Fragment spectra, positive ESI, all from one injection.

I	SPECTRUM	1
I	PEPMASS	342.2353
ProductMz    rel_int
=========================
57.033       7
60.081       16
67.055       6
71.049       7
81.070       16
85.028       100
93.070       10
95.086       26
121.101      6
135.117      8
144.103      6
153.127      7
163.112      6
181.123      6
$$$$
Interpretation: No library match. Formula: undetermined. Low-mass fragments fit 135.117 C10H15+, 95.086 C7H11+, 93.070 C7H9+, 67.055 C5H7+, 60.081 C3H10N+, 57.033 C3H5O+. tR 549 s.

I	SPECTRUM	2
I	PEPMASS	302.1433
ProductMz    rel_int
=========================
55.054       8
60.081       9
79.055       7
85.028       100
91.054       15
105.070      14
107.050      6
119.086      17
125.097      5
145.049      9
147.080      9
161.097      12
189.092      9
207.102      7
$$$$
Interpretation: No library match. Formula candidates: C14H24NO4S+ (97% of fragment height). Top candidate: [M+H]+ of C14H23NO4S. If C14H24NO4S+: fragment formulas: 207.102 C12H15O3+, 189.092 C12H13O2+, 161.097 C11H13O+, 147.080 C10H11O+, 145.049 C6H9O4+, 125.097 C8H13O+, 119.086 C9H11+, 107.050 C7H7O+, 105.070 C8H9+, 91.054 C7H7+, 85.028 C4H5O2+, 79.055 C6H7+, 60.081 C3H10N+, 55.054 C4H7+. tR 519 s.

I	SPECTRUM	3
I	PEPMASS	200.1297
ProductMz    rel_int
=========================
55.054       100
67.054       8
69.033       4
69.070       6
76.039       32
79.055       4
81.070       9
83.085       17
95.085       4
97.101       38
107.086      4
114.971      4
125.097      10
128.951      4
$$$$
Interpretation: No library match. Formula candidates: C10H18NO3+ (84% of fragment height). If C10H18NO3+: peaks explained: 125.097 C8H13O+, 107.086 C8H11+, 97.101 C7H13+, 83.085 C6H11+, 81.070 C6H9+, 79.055 C6H7+, 76.039 C2H6NO2+, 69.070 C5H9+, 67.054 C5H7+, 55.054 C4H7+. tR 540 s.

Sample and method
Sample origin: Homo sapiens
Acquired on: impact II
Study design: Comparison of full-scan, data-dependent and data-independent acquisition modes in untargeted LC-MS metabolomics. A standard mixture of 134 endogenous metabolites and a human urine sample were analysed at high and low amounts. These runs are reversed-phase positive mode DDA.
Run details: dose: High concentration; method: reversed-phase, positive mode; material: urine
Title: MetaboLights MTBLS1572 - GNPS Comparison of Full-Scan, Data-Dependent, and Data-Independent Acquisition Modes in Liquid Chromatography-Mass Spectrometry Based Untargeted Metabolomics.
Tags: GNPS Metabolomics MetaboLights
